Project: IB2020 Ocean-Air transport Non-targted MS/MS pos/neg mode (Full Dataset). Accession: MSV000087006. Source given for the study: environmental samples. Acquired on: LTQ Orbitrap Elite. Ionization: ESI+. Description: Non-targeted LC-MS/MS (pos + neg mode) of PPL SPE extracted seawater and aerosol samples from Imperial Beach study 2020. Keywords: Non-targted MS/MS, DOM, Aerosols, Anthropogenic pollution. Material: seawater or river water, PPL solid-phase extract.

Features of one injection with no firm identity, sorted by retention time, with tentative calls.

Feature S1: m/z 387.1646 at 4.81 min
# s (> 30 %)
281.1007 [C14H17O6+]
# m (10–30 %)
193.0489 [C10H9O4+]
# w (≤ 10 %)
149.0226,211.1099,227.1062,237.0746,239.1064,255.0830,267.1364,271.1325,283.1318,295.1320,299.1270,309.1126,309.1504,313.1118,313.1448,323.1267,323.1574,325.1262 [C16H21O7+],327.0919,327.1262,327.1610,341.1448,341.1729,351.1586,355.1238,355.1599,359.1591,369.1365,369.1713
Result: Best ion formula, uncertain: C18H27O9+. Confidence 0.61.
Candidates for C18H26O9 [M+H]+, with the chance of each: O=C(OCCOCCO)c1ccccc1C(=O)OCCOCCOCCO, p=0.15; CC(CCCOc1cc(OCC(=O)O)cc(C(=O)O)c1)OC(C)C(O)CO, p=0.12; something else, p=0.73

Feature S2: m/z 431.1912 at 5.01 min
# s (> 30 %)
281.1009 [C14H17O6+],325.1271 [C16H21O7+]
# m (10–30 %)
193.0489 [C10H9O4+]
# w (≤ 10 %)
133.0859,237.0749,285.1473,307.1321,311.1268,335.1247,339.1235,339.1573,353.1384,353.1748,367.1526,371.1153,371.1534,385.1684,395.1504,399.1509,413.1570
Result: Tentatively O=C(OCCOCCOCCO)c1ccc(C(=O)OCCOCCOCCO)cc1 or a related isomer (C20H30O10, [M+H]+). Confidence 0.52.
Candidates for C20H30O10 [M+H]+, with the chance of each: O=C(OCCOCCOCCO)c1ccc(C(=O)OCCOCCOCCO)cc1, p=0.41; O=C(OCCOCCOCCO)c1cccc(C(=O)OCCOCCOCCO)c1 (in silico), p=0.04; something else, p=0.55

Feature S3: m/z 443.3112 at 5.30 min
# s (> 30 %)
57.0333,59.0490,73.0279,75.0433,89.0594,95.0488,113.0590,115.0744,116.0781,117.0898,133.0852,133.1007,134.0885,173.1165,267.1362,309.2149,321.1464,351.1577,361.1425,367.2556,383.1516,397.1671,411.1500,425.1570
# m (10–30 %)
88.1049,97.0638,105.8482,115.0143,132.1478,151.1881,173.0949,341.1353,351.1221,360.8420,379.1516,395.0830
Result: Formula candidates: C23H43N2O6+ (56% of fragment height). Small ions: 173.1165 C9H17O3+, 173.0949 C12H13O+, 133.1007 C10H13+, 133.0852 C6H13O3+, 115.0744 C6H11O2+, 113.0590 C6H9O2+, 95.0488 C6H7O+, 89.0594 C4H9O2+, 75.0433 C3H7O2+, 73.0279 C3H5O2+, 59.0490 C3H7O+, 57.0333 C3H5O+.
